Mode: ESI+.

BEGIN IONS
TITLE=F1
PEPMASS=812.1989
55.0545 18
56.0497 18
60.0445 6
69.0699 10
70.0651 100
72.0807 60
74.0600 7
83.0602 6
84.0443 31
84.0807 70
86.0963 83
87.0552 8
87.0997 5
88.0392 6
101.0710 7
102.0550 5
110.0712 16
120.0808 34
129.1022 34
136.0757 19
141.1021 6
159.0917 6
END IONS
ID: By mass alone: 159.0917 C10H11N2+, 141.1021 C7H13N2O+, 136.0757 C8H10NO+, 129.1022 C6H13N2O+, 120.0808 C8H10N+, 110.0712 C5H8N3+, 102.0550 C4H8NO2+, 101.0710 C4H9N2O+, 88.0392 C3H6NO2+, 87.0552 C3H7N2O+, 86.0963 C5H12N+, 84.0807 C5H10N+, 84.0443 C4H6NO+, 83.0602 C4H7N2+, 74.0600 C3H8NO+, 72.0807 C4H10N+, 70.0651 C4H8N+, 69.0699 C5H9+, 60.0445 C2H6NO+, 56.0497 C3H6N+, 55.0545 C4H7+. Often a marker: 136.0757 (tyrosine immonium), 120.0808 (phenylalanine immonium), 110.0712 (histidine immonium); isomers are possible. No confident formula. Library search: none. Retention time: 297 s.

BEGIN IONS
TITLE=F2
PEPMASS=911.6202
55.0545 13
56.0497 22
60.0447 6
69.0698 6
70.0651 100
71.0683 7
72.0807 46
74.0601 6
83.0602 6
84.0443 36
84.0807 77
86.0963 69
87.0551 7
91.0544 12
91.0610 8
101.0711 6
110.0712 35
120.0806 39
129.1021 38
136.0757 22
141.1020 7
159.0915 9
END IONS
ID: By mass alone: 159.0915 C10H11N2+, 141.1020 C7H13N2O+, 136.0757 C8H10NO+, 129.1021 C6H13N2O+, 120.0806 C8H10N+, 110.0712 C5H8N3+, 101.0711 C4H9N2O+, 91.0544 C7H7+, 87.0551 C3H7N2O+, 86.0963 C5H12N+, 84.0807 C5H10N+, 84.0443 C4H6NO+, 83.0602 C4H7N2+, 74.0601 C3H8NO+, 72.0807 C4H10N+, 70.0651 C4H8N+, 69.0698 C5H9+, 60.0447 C2H6NO+, 56.0497 C3H6N+, 55.0545 C4H7+. Often a marker: 136.0757 (tyrosine immonium), 120.0806 (phenylalanine immonium), 110.0712 (histidine immonium); isomers are possible. No confident formula. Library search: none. Retention time: 296 s.

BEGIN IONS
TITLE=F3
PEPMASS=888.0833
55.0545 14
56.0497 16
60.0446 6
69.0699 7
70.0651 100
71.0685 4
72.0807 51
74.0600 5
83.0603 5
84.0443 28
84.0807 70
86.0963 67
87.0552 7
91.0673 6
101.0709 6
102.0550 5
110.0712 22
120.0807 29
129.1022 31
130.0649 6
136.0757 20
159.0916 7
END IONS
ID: By mass alone: 159.0916 C10H11N2+, 136.0757 C8H10NO+, 130.0649 C9H8N+, 129.1022 C6H13N2O+, 120.0807 C8H10N+, 110.0712 C5H8N3+, 102.0550 C4H8NO2+, 101.0709 C4H9N2O+, 87.0552 C3H7N2O+, 86.0963 C5H12N+, 84.0807 C5H10N+, 84.0443 C4H6NO+, 74.0600 C3H8NO+, 72.0807 C4H10N+, 70.0651 C4H8N+, 69.0699 C5H9+, 60.0446 C2H6NO+, 56.0497 C3H6N+, 55.0545 C4H7+. Often a marker: 136.0757 (tyrosine immonium), 120.0807 (phenylalanine immonium), 110.0712 (histidine immonium); isomers are possible. No confident formula. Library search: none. Retention time: 296 s.

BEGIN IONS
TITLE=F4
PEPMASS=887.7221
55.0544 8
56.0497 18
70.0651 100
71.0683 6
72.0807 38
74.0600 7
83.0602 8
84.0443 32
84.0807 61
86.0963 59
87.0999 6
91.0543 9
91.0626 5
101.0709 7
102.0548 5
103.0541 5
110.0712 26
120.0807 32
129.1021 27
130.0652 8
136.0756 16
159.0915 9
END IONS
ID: By mass alone: 159.0915 C10H11N2+, 136.0756 C8H10NO+, 130.0652 C9H8N+, 129.1021 C6H13N2O+, 120.0807 C8H10N+, 110.0712 C5H8N3+, 103.0541 C8H7+, 102.0548 C4H8NO2+, 101.0709 C4H9N2O+, 91.0543 C7H7+, 86.0963 C5H12N+, 84.0807 C5H10N+, 84.0443 C4H6NO+, 83.0602 C4H7N2+, 74.0600 C3H8NO+, 72.0807 C4H10N+, 70.0651 C4H8N+, 56.0497 C3H6N+, 55.0544 C4H7+. Often a marker: 136.0756 (tyrosine immonium), 120.0807 (phenylalanine immonium), 110.0712 (histidine immonium); isomers are possible. No confident formula. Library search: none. Retention time: 297 s.

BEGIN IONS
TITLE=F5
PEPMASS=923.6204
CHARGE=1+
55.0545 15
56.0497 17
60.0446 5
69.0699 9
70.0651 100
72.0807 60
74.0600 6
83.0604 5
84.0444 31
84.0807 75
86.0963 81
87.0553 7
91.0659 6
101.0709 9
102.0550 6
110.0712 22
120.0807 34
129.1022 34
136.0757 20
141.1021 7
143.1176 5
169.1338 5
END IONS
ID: By mass alone: 143.1176 C7H15N2O+, 141.1021 C7H13N2O+, 136.0757 C8H10NO+, 129.1022 C6H13N2O+, 120.0807 C8H10N+, 110.0712 C5H8N3+, 102.0550 C4H8NO2+, 101.0709 C4H9N2O+, 87.0553 C3H7N2O+, 86.0963 C5H12N+, 84.0807 C5H10N+, 84.0444 C4H6NO+, 83.0604 C4H7N2+, 74.0600 C3H8NO+, 72.0807 C4H10N+, 70.0651 C4H8N+, 69.0699 C5H9+, 60.0446 C2H6NO+, 56.0497 C3H6N+, 55.0545 C4H7+. Often a marker: 136.0757 (tyrosine immonium), 120.0807 (phenylalanine immonium), 110.0712 (histidine immonium); isomers are possible. No confident formula. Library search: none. Retention time: 297 s.

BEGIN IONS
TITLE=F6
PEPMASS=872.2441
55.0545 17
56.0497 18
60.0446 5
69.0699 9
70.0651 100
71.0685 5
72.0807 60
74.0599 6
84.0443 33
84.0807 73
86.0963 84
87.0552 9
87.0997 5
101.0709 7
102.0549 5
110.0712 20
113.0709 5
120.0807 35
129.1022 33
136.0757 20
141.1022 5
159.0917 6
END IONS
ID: By mass alone: 159.0917 C10H11N2+, 141.1022 C7H13N2O+, 136.0757 C8H10NO+, 129.1022 C6H13N2O+, 120.0807 C8H10N+, 110.0712 C5H8N3+, 102.0549 C4H8NO2+, 101.0709 C4H9N2O+, 87.0552 C3H7N2O+, 86.0963 C5H12N+, 84.0807 C5H10N+, 84.0443 C4H6NO+, 74.0599 C3H8NO+, 72.0807 C4H10N+, 70.0651 C4H8N+, 69.0699 C5H9+, 60.0446 C2H6NO+, 56.0497 C3H6N+, 55.0545 C4H7+. Often a marker: 136.0757 (tyrosine immonium), 120.0807 (phenylalanine immonium), 110.0712 (histidine immonium); isomers are possible. No confident formula. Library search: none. Retention time: 296 s.

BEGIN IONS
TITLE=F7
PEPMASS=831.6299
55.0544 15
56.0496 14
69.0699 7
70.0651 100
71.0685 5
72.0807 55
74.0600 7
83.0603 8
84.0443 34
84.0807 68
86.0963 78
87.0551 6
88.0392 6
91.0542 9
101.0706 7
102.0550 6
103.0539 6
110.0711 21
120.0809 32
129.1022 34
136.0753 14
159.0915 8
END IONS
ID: By mass alone: 159.0915 C10H11N2+, 136.0753 C8H10NO+, 129.1022 C6H13N2O+, 120.0809 C8H10N+, 110.0711 C5H8N3+, 103.0539 C8H7+, 102.0550 C4H8NO2+, 101.0706 C4H9N2O+, 91.0542 C7H7+, 88.0392 C3H6NO2+, 87.0551 C3H7N2O+, 86.0963 C5H12N+, 84.0807 C5H10N+, 84.0443 C4H6NO+, 83.0603 C4H7N2+, 74.0600 C3H8NO+, 72.0807 C4H10N+, 70.0651 C4H8N+, 69.0699 C5H9+, 56.0496 C3H6N+, 55.0544 C4H7+. Often a marker: 120.0809 (phenylalanine immonium), 110.0711 (histidine immonium), 86.0963 (leucine or isoleucine immonium); isomers are possible. No confident formula. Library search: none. Retention time: 295 s.

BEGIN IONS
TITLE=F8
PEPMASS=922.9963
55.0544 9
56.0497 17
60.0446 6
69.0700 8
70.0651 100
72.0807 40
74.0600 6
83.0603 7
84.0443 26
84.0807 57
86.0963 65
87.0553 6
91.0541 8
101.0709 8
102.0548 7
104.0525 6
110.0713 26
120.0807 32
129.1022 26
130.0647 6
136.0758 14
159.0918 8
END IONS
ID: By mass alone: 159.0918 C10H11N2+, 136.0758 C8H10NO+, 130.0647 C9H8N+, 129.1022 C6H13N2O+, 120.0807 C8H10N+, 110.0713 C5H8N3+, 102.0548 C4H8NO2+, 101.0709 C4H9N2O+, 91.0541 C7H7+, 87.0553 C3H7N2O+, 86.0963 C5H12N+, 84.0807 C5H10N+, 84.0443 C4H6NO+, 83.0603 C4H7N2+, 74.0600 C3H8NO+, 72.0807 C4H10N+, 70.0651 C4H8N+, 69.0700 C5H9+, 60.0446 C2H6NO+, 56.0497 C3H6N+, 55.0544 C4H7+. Often a marker: 120.0807 (phenylalanine immonium), 110.0713 (histidine immonium), 86.0963 (leucine or isoleucine immonium); isomers are possible. No confident formula. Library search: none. Retention time: 298 s.

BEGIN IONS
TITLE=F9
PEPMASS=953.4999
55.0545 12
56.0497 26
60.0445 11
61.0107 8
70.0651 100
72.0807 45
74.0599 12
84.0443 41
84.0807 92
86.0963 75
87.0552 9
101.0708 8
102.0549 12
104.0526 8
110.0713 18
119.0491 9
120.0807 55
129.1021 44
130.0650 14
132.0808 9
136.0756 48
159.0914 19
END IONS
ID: By mass alone: 159.0914 C10H11N2+, 136.0756 C8H10NO+, 132.0808 C9H10N+, 130.0650 C9H8N+, 129.1021 C6H13N2O+, 120.0807 C8H10N+, 110.0713 C5H8N3+, 102.0549 C4H8NO2+, 101.0708 C4H9N2O+, 87.0552 C3H7N2O+, 86.0963 C5H12N+, 84.0807 C5H10N+, 84.0443 C4H6NO+, 74.0599 C3H8NO+, 72.0807 C4H10N+, 70.0651 C4H8N+, 60.0445 C2H6NO+, 56.0497 C3H6N+, 55.0545 C4H7+. Often a marker: 159.0914 (tryptophan immonium), 136.0756 (tyrosine immonium), 120.0807 (phenylalanine immonium); isomers are possible. No confident formula. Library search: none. Retention time: 297 s.

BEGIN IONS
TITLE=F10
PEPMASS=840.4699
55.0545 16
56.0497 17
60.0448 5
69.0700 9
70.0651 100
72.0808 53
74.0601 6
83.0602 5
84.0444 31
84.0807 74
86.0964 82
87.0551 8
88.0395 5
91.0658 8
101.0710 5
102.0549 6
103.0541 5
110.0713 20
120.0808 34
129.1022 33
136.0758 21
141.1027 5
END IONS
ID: By mass alone: 136.0758 C8H10NO+, 129.1022 C6H13N2O+, 120.0808 C8H10N+, 110.0713 C5H8N3+, 103.0541 C8H7+, 102.0549 C4H8NO2+, 101.0710 C4H9N2O+, 88.0395 C3H6NO2+, 87.0551 C3H7N2O+, 86.0964 C5H12N+, 84.0807 C5H10N+, 84.0444 C4H6NO+, 83.0602 C4H7N2+, 74.0601 C3H8NO+, 72.0808 C4H10N+, 70.0651 C4H8N+, 69.0700 C5H9+, 60.0448 C2H6NO+, 56.0497 C3H6N+, 55.0545 C4H7+. Often a marker: 136.0758 (tyrosine immonium), 120.0808 (phenylalanine immonium), 110.0713 (histidine immonium); isomers are possible. No confident formula. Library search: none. Retention time: 296 s.

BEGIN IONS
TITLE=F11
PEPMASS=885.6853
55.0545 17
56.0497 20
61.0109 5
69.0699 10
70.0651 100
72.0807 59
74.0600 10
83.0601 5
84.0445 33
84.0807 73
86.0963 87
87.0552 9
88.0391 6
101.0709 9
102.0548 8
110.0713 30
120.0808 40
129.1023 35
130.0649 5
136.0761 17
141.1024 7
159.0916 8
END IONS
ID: By mass alone: 159.0916 C10H11N2+, 141.1024 C7H13N2O+, 136.0761 C8H10NO+, 130.0649 C9H8N+, 129.1023 C6H13N2O+, 120.0808 C8H10N+, 110.0713 C5H8N3+, 102.0548 C4H8NO2+, 101.0709 C4H9N2O+, 88.0391 C3H6NO2+, 87.0552 C3H7N2O+, 86.0963 C5H12N+, 84.0807 C5H10N+, 84.0445 C4H6NO+, 83.0601 C4H7N2+, 74.0600 C3H8NO+, 72.0807 C4H10N+, 70.0651 C4H8N+, 69.0699 C5H9+, 56.0497 C3H6N+, 55.0545 C4H7+. Often a marker: 136.0761 (tyrosine immonium), 120.0808 (phenylalanine immonium), 110.0713 (histidine immonium); isomers are possible. No confident formula. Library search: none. Retention time: 295 s.

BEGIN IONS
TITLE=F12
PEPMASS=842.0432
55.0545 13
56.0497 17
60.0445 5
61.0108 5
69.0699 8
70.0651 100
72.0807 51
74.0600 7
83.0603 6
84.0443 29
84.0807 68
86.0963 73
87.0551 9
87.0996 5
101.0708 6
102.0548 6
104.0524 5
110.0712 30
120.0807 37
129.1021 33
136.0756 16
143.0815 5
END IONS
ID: By mass alone: 136.0756 C8H10NO+, 129.1021 C6H13N2O+, 120.0807 C8H10N+, 110.0712 C5H8N3+, 102.0548 C4H8NO2+, 101.0708 C4H9N2O+, 87.0551 C3H7N2O+, 86.0963 C5H12N+, 84.0807 C5H10N+, 84.0443 C4H6NO+, 83.0603 C4H7N2+, 74.0600 C3H8NO+, 72.0807 C4H10N+, 70.0651 C4H8N+, 69.0699 C5H9+, 56.0497 C3H6N+, 55.0545 C4H7+. Often a marker: 136.0756 (tyrosine immonium), 120.0807 (phenylalanine immonium), 110.0712 (histidine immonium); isomers are possible. No confident formula. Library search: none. Retention time: 296 s.

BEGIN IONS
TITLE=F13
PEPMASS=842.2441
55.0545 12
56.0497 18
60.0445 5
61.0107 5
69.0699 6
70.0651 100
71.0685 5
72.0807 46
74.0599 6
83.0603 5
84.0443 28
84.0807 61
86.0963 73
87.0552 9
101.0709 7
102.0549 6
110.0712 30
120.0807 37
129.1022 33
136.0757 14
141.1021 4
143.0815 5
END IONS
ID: By mass alone: 143.0815 C6H11N2O2+, 136.0757 C8H10NO+, 129.1022 C6H13N2O+, 120.0807 C8H10N+, 110.0712 C5H8N3+, 102.0549 C4H8NO2+, 101.0709 C4H9N2O+, 87.0552 C3H7N2O+, 86.0963 C5H12N+, 84.0807 C5H10N+, 84.0443 C4H6NO+, 83.0603 C4H7N2+, 74.0599 C3H8NO+, 72.0807 C4H10N+, 70.0651 C4H8N+, 69.0699 C5H9+, 60.0445 C2H6NO+, 56.0497 C3H6N+, 55.0545 C4H7+. Often a marker: 120.0807 (phenylalanine immonium), 110.0712 (histidine immonium), 86.0963 (leucine or isoleucine immonium); isomers are possible. No confident formula. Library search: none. Retention time: 296 s.

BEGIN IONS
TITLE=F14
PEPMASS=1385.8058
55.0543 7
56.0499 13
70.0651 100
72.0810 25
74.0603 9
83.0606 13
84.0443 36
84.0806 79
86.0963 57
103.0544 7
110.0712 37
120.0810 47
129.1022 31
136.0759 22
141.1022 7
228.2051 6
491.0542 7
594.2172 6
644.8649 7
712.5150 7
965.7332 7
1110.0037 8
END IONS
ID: By mass alone: 141.1022 C7H13N2O+, 136.0759 C8H10NO+, 129.1022 C6H13N2O+, 120.0810 C8H10N+, 110.0712 C5H8N3+, 103.0544 C8H7+, 86.0963 C5H12N+, 84.0806 C5H10N+, 84.0443 C4H6NO+, 83.0606 C4H7N2+, 74.0603 C3H8NO+, 72.0810 C4H10N+, 70.0651 C4H8N+, 56.0499 C3H6N+, 55.0543 C4H7+. Often a marker: 136.0759 (tyrosine immonium), 120.0810 (phenylalanine immonium), 110.0712 (histidine immonium); isomers are possible. No confident formula. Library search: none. Retention time: 298 s.

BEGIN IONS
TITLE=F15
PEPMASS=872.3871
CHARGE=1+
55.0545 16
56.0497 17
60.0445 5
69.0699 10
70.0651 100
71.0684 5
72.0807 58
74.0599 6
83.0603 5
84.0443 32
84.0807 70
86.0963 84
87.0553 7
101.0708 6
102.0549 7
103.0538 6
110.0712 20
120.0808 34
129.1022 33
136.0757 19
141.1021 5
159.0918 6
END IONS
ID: By mass alone: 159.0918 C10H11N2+, 136.0757 C8H10NO+, 129.1022 C6H13N2O+, 120.0808 C8H10N+, 110.0712 C5H8N3+, 103.0538 C8H7+, 102.0549 C4H8NO2+, 101.0708 C4H9N2O+, 87.0553 C3H7N2O+, 86.0963 C5H12N+, 84.0807 C5H10N+, 84.0443 C4H6NO+, 74.0599 C3H8NO+, 72.0807 C4H10N+, 70.0651 C4H8N+, 69.0699 C5H9+, 60.0445 C2H6NO+, 56.0497 C3H6N+, 55.0545 C4H7+. Often a marker: 136.0757 (tyrosine immonium), 120.0808 (phenylalanine immonium), 110.0712 (histidine immonium); isomers are possible. No confident formula. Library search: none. Retention time: 297 s.

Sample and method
Sample origin: Mus musculus
MS platform: Q Exactive
Run details: material: ileum; extract: 70% methanol
Title: BAAT knockout mouse metabolome
Tags: Mouse, bile acid, BAAT
Repository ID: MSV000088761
